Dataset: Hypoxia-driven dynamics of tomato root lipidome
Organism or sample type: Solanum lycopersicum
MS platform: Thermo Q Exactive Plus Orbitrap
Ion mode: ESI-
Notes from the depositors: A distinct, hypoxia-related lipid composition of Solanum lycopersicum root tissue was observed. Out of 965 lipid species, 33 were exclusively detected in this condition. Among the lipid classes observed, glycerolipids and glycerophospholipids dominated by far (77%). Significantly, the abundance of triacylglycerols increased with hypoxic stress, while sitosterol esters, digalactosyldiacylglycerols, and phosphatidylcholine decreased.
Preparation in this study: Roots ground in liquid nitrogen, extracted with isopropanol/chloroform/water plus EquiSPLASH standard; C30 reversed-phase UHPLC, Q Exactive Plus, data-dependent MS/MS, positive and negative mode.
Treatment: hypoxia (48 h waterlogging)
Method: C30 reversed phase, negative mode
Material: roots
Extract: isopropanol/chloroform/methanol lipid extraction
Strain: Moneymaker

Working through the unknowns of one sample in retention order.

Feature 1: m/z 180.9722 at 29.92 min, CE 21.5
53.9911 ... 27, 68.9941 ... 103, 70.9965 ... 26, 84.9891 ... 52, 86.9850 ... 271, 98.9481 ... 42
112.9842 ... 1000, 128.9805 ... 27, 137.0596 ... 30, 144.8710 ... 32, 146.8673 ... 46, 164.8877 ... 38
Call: Reads as inorganic or metal-containing ion. The spectrum may be mixed.

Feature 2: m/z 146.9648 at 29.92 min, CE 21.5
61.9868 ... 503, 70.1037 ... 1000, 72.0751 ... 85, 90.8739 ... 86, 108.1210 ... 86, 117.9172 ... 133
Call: Reads as inorganic or metal-containing ion. A better scan would help confirm this.

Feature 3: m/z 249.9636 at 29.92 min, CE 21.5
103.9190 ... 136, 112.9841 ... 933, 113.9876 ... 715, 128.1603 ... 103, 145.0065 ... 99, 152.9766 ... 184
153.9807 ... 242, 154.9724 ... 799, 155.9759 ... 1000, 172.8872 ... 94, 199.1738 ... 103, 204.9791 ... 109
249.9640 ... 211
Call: Reads as inorganic or metal-containing ion.

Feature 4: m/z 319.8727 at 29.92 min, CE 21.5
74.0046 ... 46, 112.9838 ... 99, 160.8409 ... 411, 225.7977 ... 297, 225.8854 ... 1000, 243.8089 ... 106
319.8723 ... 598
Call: Reads as inorganic or metal-containing ion.

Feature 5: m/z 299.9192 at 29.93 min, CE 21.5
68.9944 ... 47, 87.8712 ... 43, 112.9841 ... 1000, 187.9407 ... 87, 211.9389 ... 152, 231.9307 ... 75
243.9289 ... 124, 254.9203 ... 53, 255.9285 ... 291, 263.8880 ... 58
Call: Reads as inorganic or metal-containing ion.

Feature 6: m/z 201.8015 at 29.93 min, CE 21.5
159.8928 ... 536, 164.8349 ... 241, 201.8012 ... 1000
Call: Reads as inorganic or metal-containing ion. A better scan would help confirm this. The spectrum may be mixed.

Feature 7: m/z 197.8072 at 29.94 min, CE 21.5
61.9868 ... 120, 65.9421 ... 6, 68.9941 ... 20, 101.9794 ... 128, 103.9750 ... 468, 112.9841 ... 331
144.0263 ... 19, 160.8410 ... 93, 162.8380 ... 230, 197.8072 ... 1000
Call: Reads as inorganic or metal-containing ion. The spectrum may be mixed.

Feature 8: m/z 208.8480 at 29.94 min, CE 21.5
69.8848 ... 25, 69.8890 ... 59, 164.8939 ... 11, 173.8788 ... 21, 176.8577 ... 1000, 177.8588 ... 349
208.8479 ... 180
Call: Reads as inorganic or metal-containing ion.
